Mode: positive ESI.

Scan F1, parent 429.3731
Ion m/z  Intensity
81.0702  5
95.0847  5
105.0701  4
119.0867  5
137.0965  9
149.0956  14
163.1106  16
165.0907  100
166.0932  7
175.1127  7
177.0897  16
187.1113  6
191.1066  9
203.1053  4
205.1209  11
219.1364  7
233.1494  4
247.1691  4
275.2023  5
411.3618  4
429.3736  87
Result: Tentative formulas, best first: C29H49O2+, score 0.96. Under C29H49O2+: fragment formulas: 219.1364 C14H19O2+, 205.1209 C13H17O2+, 203.1053 C13H15O2+, 191.1066 C12H15O2+, 187.1113 C13H15O+, 177.0897 C11H13O2+, 165.0907 C10H13O2+, 163.1106 C11H15O+, 149.0956 C10H13O+, 105.0701 C8H9+, 95.0847 C7H11+, 81.0702 C6H9+. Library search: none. Elutes at 532 s.

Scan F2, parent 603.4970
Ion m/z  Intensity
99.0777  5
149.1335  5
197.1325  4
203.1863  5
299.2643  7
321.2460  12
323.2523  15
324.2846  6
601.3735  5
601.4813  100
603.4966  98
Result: Ion formula probably C38H67O5+. Elutes at 533 s.

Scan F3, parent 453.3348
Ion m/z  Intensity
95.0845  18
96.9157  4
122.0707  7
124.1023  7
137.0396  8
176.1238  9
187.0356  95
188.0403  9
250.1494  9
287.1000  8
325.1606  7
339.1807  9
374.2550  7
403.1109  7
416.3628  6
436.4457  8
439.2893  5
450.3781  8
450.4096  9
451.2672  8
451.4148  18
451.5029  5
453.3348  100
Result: Ion formula probably C30H45O3+. This scan alone may not settle the call. Elutes at 530 s.

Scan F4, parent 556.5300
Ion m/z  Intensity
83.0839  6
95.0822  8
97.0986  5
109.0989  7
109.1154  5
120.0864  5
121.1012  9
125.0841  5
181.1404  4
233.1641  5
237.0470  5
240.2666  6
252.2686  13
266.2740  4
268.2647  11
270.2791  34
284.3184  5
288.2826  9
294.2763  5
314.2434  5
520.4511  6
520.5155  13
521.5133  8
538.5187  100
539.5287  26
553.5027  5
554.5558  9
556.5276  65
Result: A weak lead: Cer 34:0;O3, C34H69NO4, [M+H]+. This scan alone may not settle the call. Elutes at 536 s.
Assigned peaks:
  121.1012 = C9H13+
  240.2666 = C16H34N+
  538.5187 = C34H68NO3+ loss of H2O
  556.5276 = precursor

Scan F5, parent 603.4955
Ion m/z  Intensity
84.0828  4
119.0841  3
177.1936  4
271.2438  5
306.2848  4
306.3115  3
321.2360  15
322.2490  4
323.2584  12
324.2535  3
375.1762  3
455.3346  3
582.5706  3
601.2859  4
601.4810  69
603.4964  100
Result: Ion formula probably C38H67O5+. This scan alone may not settle the call. Elutes at 534 s.

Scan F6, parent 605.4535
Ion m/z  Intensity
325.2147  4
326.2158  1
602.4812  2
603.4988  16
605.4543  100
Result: Ion formula probably C40H61O4+. This scan alone may not settle the call. Elutes at 552 s.

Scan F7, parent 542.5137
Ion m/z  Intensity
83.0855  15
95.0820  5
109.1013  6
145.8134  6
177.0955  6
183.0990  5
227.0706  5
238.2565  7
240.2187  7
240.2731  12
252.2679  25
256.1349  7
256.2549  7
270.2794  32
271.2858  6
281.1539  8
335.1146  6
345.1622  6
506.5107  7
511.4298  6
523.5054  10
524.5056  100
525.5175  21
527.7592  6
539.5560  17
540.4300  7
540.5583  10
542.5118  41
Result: Ion formula C33H68NO4+; adduct and structure open. Elutes at 524 s.

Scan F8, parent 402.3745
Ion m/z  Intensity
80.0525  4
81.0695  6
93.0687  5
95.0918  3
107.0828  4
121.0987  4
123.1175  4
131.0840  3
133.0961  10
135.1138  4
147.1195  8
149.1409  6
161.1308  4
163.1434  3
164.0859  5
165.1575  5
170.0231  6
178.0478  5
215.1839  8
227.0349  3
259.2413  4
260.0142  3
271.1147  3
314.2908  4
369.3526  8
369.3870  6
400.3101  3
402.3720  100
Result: Ion formula probably C27H48NO+. This scan alone may not settle the call. Elutes at 540 s.

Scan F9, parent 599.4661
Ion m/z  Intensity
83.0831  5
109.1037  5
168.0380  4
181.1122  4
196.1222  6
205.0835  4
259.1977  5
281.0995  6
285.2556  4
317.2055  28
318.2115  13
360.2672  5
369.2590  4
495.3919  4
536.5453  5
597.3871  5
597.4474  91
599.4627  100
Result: Ion formula probably C38H63O5+. This scan alone may not settle the call. Elutes at 525 s.

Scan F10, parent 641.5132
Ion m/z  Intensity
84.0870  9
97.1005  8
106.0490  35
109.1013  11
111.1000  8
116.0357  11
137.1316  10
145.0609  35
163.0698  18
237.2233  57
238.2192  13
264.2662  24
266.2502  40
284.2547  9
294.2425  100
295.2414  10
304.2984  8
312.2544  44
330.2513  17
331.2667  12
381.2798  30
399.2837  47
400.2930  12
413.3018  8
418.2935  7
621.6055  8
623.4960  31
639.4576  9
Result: C36H69N2O7+; most likely C36H68N2O7 as [M+H]+. No structure assigned. Class: Carboxylic acids and derivatives. Elutes at 531 s.
Assigned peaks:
  97.1005 = C7H13+
  106.0490 = C3H8NO3+
  109.1013 = C8H13+
  116.0357 = C7H4N2+•
  137.1316 = C10H17+
  145.0609 = C5H9N2O3+
  163.0698 = C5H11N2O4+
  294.2425 = C18H32NO2+
  295.2414 = C22H31+
  304.2984 = C21H38N+
  312.2544 = C21H32N2+•
  399.2837 = C21H39N2O5+
  623.4960 = C36H67N2O6+ loss of H2O
Candidates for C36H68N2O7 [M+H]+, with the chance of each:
  21% Topostin D (D640), CCCCCCCCCCCCCC(CC(=O)NCC(=O)NC(CO)C(=O)O)OC(=O)CCCCCCCCCCCC(C)C
  20% CC(C)CCCCCCCCCCCC(=O)OC(CCCCCCCCCCC(C)C)CC(=O)NCC(=O)NC(CO)C(=O)O
  13% NAGlySer 15:0/16:0, CCCCCCCCCCCCCCC(=O)OC(CCCCCCCC)CCCCCCC(=O)NCC(=O)NC(CO)C(=O)O
  46% something else

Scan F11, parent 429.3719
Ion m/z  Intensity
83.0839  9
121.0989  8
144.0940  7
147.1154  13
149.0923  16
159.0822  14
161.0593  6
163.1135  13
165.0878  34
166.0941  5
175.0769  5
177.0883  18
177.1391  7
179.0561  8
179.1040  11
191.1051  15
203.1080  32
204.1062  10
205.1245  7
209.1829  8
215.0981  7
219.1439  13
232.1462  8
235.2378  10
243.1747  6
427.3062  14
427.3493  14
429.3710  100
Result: Ion formula C29H49O2+; adduct and structure open. This scan alone may not settle the call. Elutes at 554 s.

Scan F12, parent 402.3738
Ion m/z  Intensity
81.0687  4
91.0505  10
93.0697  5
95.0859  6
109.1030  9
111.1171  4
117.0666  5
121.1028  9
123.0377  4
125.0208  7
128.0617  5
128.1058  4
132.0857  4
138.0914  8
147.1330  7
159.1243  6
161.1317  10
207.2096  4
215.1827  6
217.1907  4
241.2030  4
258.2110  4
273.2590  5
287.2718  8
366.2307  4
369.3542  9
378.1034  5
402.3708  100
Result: Ion formula C27H48NO+; adduct and structure open. This scan alone may not settle the call. Elutes at 542 s.

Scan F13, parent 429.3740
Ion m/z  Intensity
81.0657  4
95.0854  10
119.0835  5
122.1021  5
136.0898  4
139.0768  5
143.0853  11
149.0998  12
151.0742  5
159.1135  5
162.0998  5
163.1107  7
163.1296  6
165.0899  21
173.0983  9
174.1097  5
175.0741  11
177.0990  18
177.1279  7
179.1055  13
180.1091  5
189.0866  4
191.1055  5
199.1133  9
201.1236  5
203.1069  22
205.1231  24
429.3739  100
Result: Small ions: 163.1107 C11H15O+, 143.0853 C11H11+, 95.0854 C7H11+. No confident formula. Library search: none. Elutes at 553 s.

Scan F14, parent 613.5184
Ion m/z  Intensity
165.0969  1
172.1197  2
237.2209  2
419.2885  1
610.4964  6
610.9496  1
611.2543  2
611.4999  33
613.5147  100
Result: Ion formula probably C40H69O4+. Elutes at 545 s.

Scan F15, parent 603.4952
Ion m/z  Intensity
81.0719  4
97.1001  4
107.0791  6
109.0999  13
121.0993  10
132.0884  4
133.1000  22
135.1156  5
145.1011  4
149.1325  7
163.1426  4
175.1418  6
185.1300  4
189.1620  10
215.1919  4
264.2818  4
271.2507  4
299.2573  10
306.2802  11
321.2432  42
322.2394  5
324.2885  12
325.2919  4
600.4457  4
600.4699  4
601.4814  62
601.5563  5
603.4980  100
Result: Ion formula probably C38H67O5+. This scan alone may not settle the call. Elutes at 535 s.

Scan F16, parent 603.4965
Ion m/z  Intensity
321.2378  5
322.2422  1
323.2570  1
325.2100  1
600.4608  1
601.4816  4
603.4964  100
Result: Ion formula probably C38H67O5+. This scan alone may not settle the call. Elutes at 553 s.

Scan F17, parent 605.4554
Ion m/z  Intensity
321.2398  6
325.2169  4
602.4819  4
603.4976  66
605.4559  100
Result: Ion formula probably C40H61O4+. This scan alone may not settle the call. Elutes at 552 s.

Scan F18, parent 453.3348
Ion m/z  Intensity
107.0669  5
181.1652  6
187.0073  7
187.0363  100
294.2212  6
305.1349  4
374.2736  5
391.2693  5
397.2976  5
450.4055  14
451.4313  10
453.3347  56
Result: Ion formula probably C30H45O3+. This scan alone may not settle the call. Much of the strong signal is not assigned to this ion. Elutes at 531 s.

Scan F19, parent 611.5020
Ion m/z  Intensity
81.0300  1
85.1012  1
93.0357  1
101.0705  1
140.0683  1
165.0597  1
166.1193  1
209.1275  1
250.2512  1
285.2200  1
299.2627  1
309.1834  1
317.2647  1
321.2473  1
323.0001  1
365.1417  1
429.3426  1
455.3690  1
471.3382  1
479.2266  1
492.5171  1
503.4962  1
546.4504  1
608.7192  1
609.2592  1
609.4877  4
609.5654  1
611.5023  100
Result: Small ions: 101.0705 C4H9N2O+, 85.1012 C6H13+. No confident formula. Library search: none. Elutes at 547 s.

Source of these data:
Source: Homo sapiens
Acquired on: maXis
Extract: methanol-water (1:1)
Method: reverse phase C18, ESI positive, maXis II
Clinical group: healthy
Material: feces
Title: twin study
Repository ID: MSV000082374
